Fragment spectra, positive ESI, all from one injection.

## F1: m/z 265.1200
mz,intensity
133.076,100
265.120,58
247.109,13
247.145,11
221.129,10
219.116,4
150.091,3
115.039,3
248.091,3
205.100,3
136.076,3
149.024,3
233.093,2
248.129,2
Mass differences fit H2O to 247.109. Low-mass fragments fit 133.076 C8H9N2+. No formula scored well. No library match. Retention 145 s.

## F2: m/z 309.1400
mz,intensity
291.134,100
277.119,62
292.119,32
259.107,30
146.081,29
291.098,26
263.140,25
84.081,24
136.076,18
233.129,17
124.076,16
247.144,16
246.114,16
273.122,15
Likely metal adduct ion. Retention 154 s.

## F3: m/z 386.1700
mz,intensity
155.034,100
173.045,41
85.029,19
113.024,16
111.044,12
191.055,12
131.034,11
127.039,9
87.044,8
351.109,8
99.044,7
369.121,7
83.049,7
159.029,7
Low-mass fragments fit 173.045 C7H9O5+, 159.029 C6H7O5+, 155.034 C7H7O4+, 131.034 C5H7O4+, 127.039 C6H7O3+, 113.024 C5H5O3+, 111.044 C6H7O2+, 99.044 C5H7O2+, 87.044 C4H7O2+, 85.029 C4H5O2+, 83.049 C5H7O+. No formula scored well. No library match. Retention 156 s.

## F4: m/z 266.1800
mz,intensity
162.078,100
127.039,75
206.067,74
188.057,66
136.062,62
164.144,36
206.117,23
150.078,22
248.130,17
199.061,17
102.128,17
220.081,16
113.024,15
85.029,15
Low-mass fragments fit 102.128 C6H16N+. No formula scored well. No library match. Retention 130 s.

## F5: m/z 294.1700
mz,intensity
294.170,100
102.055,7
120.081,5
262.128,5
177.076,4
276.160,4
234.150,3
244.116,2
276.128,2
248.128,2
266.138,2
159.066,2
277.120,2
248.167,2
Ion formula C16H24NO4+; adduct and structure open. A better scan would help confirm this. Retention 156 s.
Fragment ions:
- 294.170 C16H24NO4+ precursor
- 276.160 C16H22NO3+
- 266.138 C14H20NO4+
- 248.128 C14H18NO3+
- 234.150 C14H20NO2+
- 159.066 C7H11O4+
- 120.081 C8H10N+
- 102.055 C4H8NO2+

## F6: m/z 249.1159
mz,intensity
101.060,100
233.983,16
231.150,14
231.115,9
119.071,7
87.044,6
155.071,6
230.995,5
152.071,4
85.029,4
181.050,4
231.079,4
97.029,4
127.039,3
Low-mass fragments fit 119.071 C5H11O3+, 101.060 C5H9O2+, 87.044 C4H7O2+. Formula candidates: C11H21O4S+ (score 0.18, explains 51%). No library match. Retention 154 s.

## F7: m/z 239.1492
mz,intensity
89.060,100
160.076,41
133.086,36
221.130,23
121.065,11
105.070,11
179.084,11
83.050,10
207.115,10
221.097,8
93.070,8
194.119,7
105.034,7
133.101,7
Low-mass fragments fit 133.086 C6H13O3+, 89.060 C4H9O2+. Possible markers: 133.086 (polyethylene glycol unit), 89.060 (polyethylene glycol unit). No formula scored well. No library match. Retention 151 s.

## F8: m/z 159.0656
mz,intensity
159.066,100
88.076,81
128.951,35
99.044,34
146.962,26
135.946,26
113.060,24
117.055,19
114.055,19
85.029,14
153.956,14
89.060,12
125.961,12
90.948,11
Ion formula C7H11O4+; adduct and structure open. May be an in-source fragment. Retention 128 s.

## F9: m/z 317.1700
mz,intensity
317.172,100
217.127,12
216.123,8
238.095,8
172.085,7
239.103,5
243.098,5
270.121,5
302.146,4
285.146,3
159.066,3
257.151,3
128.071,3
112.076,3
Low-mass fragments fit 128.071 C6H10NO2+, 112.076 C6H10NO+. No formula scored well. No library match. Retention 138 s.

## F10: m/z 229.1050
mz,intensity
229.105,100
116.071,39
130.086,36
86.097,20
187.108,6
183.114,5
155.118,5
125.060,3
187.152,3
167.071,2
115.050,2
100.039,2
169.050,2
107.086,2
Low-mass fragments fit 169.050 C8H9O4+, 155.118 C8H15N2O+, 86.097 C5H12N+. Possible markers: 86.097 (leucine or isoleucine immonium). Formula candidates: C7H13N6O3+ (score 0.18, explains 61%). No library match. Retention 156 s.

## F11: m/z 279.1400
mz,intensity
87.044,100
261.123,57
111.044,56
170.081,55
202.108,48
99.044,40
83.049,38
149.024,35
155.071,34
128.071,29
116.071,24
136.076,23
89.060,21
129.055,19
Low-mass fragments fit 111.044 C6H7O2+, 99.044 C5H7O2+, 89.060 C4H9O2+, 87.044 C4H7O2+, 83.049 C5H7O+. Possible markers: 89.060 (polyethylene glycol unit). No formula scored well. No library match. Retention 134 s.

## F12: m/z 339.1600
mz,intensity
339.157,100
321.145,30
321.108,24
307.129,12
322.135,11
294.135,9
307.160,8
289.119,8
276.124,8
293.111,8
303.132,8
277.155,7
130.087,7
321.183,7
Likely calcium adduct ion: CaC15H27N2O4+. Retention 162 s.

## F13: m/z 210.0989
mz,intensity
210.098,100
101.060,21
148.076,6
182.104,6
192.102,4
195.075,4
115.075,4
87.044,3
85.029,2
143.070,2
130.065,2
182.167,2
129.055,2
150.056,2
Likely formula C8H11N5O2 ([M+H]+, ion C8H12N5O2+). Retention 136 s.
Chance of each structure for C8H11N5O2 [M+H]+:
- 14% 8-hydroxy-6-imino-1,3,9-trimethylpurin-2-one, Cn1c(=N)c2nc(O)n(C)c2n(C)c1=O
- 86% none of these
Fragment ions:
- 210.098 C8H12N5O2+ precursor
- 195.075 C7H9N5O2+•
- 182.104 C7H12N5O+
- 101.060 C5H9O2+
- 87.044 C4H7O2+
- 85.029 C4H5O2+

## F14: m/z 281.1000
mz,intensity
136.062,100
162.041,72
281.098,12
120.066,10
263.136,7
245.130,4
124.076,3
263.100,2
[M+H]+ of C10H12N6O4; best candidate, uncertain: 3-hydroxy-2-(7H-purin-6-ylcarbamoylamino)butanoic acid, CC(O)C(NC(=O)Nc1ncnc2nc[nH]c12)C(=O)O. Retention 146 s.
Chance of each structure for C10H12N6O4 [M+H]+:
- 66% 3-hydroxy-2-(7H-purin-6-ylcarbamoylamino)butanoic acid, CC(O)C(NC(=O)Nc1ncnc2nc[nH]c12)C(=O)O
- 34% none of these
Fragment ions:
- 281.098 C10H13N6O4+ precursor
- 162.041 C6H4N5O+
- 136.062 C5H6N5+
- 120.066 C4H10NO3+

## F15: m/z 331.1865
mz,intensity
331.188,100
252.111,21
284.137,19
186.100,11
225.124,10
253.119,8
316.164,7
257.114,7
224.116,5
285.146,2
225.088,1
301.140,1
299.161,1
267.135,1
Likely formula C15H26N2O6 ([M+H]+, ion C15H27N2O6+). Class: Carboxylic acids and derivatives. Retention 153 s.
Chance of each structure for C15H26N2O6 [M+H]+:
- 11% CN=C1CC(O)(CO)CC(NC(C(=O)OC)C(C)OC)=C1OC (in silico)
- 89% none of these
Fragment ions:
- 331.188 C15H27N2O6+ precursor
- 316.164 C14H24N2O6+•
- 301.140 C13H21N2O6+
- 299.161 C14H23N2O5+
- 285.146 C13H21N2O5+
- 284.137 C13H20N2O5+•
- 267.135 C13H19N2O4+
- 257.114 C11H17N2O5+
- 253.119 C12H17N2O4+
- 252.111 C12H16N2O4+•
- 225.124 C11H17N2O3+
- 224.116 C11H16N2O3+•

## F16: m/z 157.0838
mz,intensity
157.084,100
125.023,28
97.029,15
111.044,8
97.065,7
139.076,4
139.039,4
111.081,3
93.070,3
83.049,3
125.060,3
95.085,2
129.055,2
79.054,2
Low-mass fragments fit 111.044 C6H7O2+, 97.029 C5H5O2+, 83.049 C5H7O+. No formula scored well. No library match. Retention 138 s.

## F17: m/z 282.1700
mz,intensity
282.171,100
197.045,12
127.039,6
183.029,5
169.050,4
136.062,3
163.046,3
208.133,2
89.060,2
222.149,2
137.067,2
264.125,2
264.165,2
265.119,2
Ion formula C15H24NO4+; adduct and structure open. Retention 143 s.

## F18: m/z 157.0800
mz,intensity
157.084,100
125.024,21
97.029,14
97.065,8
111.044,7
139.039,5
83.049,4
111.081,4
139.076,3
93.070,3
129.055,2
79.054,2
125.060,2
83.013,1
Low-mass fragments fit 93.070 C7H9+, 79.054 C6H7+. No formula scored well. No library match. Retention 133 s.

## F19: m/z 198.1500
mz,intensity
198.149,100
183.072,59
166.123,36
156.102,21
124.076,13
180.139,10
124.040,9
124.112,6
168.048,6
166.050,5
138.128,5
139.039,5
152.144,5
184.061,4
Tentative composition C11H20NO2+. A better scan would help confirm this. Retention 158 s.
Fragment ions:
- 198.149 C11H20NO2+ precursor
- 180.139 C11H18NO+
- 166.123 C10H16NO+
- 156.102 C8H14NO2+
- 152.144 C10H18N+
- 138.128 C9H16N+
- 124.112 C8H14N+
- 124.076 C7H10NO+

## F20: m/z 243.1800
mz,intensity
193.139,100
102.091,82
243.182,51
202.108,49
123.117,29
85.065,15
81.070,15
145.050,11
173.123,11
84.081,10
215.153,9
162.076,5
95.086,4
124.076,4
Low-mass fragments fit 102.091 C5H12NO+, 84.081 C5H10N+, 81.070 C6H9+. No formula scored well. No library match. Retention 145 s.

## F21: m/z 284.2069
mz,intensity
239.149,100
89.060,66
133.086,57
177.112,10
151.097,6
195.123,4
[M+NH4]+ of C12H26O6; best candidate, uncertain: 3,6,9,12,15-Pentaoxaheptadecan-1-ol, CCOCCOCCOCCOCCOCCO. Class: Organooxygen compounds. Retention 141 s.
Chance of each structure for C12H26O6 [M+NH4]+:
- 55% 3,6,9,12,15-Pentaoxaheptadecan-1-ol, CCOCCOCCOCCOCCOCCO
- 45% none of these
Fragment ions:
- 239.149 C10H23O6+
- 195.123 C8H19O5+
- 151.097 C6H15O4+
- 133.086 C6H13O3+
- 89.060 C4H9O2+

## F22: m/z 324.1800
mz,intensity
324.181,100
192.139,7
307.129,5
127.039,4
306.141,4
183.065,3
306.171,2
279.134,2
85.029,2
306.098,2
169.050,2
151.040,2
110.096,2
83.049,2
Tentative composition C17H26NO5+. A better scan would help confirm this. Retention 140 s.
Fragment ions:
- 324.181 C17H26NO5+ precursor
- 306.171 C17H24NO4+
- 192.139 C12H18NO+
- 183.065 C9H11O4+
- 169.050 C8H9O4+
- 151.040 C8H7O3+
- 127.039 C6H7O3+
- 110.096 C7H12N+
- 85.029 C4H5O2+
- 83.049 C5H7O+

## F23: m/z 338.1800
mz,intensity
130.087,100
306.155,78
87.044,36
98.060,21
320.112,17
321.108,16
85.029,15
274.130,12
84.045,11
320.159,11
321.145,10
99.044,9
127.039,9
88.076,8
Tentative composition C14H28NO8+. A better scan would help confirm this. Retention 161 s.
Fragment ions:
- 306.155 C13H24NO7+
- 130.087 C6H12NO2+
- 127.039 C6H7O3+
- 99.044 C5H7O2+
- 98.060 C5H8NO+
- 88.076 C4H10NO+
- 87.044 C4H7O2+
- 85.029 C4H5O2+
- 84.045 C4H6NO+

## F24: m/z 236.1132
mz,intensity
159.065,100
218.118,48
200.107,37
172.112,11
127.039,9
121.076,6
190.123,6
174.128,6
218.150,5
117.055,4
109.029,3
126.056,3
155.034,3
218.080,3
[M+NH4]+ of C9H14O6, probably triacetin, CC(=O)OCC(COC(C)=O)OC(C)=O. Retention 143 s.
Chance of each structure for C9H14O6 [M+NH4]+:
- 78% triacetin, CC(=O)OCC(COC(C)=O)OC(C)=O
- 4% 1,1-diacetyloxypropan-2-yl acetate, CC(=O)OC(C)C(OC(C)=O)OC(C)=O
- 18% none of these
Fragment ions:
- 159.065 C7H11O4+
- 127.039 C6H7O3+
- 117.055 C5H9O3+

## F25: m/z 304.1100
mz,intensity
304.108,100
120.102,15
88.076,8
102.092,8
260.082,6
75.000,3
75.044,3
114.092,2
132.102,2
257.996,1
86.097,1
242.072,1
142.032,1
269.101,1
Low-mass fragments fit 120.102 C5H14NO2+, 114.092 C6H12NO+, 102.092 C5H12NO+, 88.076 C4H10NO+, 86.097 C5H12N+, 75.044 C3H7O2+. Formula candidates: C17H19ClNO2+ (score 0.44, explains 72%). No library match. Retention 148 s.

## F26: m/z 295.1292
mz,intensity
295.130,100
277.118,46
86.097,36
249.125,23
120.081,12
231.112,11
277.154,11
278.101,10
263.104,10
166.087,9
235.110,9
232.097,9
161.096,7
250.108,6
Likely formula C14H18N2O5 ([M+H]+, ion C14H19N2O5+). Retention 162 s.
Fragment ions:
- 295.130 C14H19N2O5+ precursor
- 277.118 C14H17N2O4+
- 263.104 C13H15N2O4+
- 250.108 C13H16NO4+
- 232.097 C13H14NO3+
- 231.112 C13H15N2O2+
- 166.087 C9H12NO2+
- 161.096 C11H13O+
- 120.081 C8H10N+
- 86.097 C5H12N+

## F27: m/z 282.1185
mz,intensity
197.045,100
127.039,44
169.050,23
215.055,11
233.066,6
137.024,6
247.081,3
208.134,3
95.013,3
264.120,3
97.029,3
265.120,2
Likely formula C10H16O8 ([M+NH4]+, ion C10H20NO8+). Retention 158 s.
Fragment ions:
- 233.066 C9H13O7+
- 215.055 C9H11O6+
- 197.045 C9H9O5+
- 169.050 C8H9O4+
- 137.024 C7H5O3+
- 127.039 C6H7O3+

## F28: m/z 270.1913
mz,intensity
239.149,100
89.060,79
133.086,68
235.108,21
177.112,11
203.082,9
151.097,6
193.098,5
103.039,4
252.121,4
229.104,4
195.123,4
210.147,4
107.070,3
Likely formula C11H24O6 ([M+NH4]+, ion C11H28NO6+). Retention 146 s.
Chance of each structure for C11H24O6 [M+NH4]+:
- 10% 2,5,8,11,14-Pentaoxahexadecan-16-ol, COCCOCCOCCOCCOCCO
- 90% none of these
Fragment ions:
- 239.149 C10H23O6+
- 177.112 C8H17O4+
- 151.097 C6H15O4+
- 133.086 C6H13O3+
- 103.039 C4H7O3+
- 89.060 C4H9O2+

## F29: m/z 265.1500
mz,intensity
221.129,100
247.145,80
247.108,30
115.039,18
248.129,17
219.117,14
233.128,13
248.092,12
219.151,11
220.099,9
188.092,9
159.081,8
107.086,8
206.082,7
No formula scored well. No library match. Retention 155 s.

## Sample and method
Source given for the study: environmental samples
MS platform: Q Exactive
Preparation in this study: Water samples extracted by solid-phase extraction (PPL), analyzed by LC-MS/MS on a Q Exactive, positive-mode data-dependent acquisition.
Extract: solid-phase extraction (PPL)
Setting: coral reef, Moorea
Material: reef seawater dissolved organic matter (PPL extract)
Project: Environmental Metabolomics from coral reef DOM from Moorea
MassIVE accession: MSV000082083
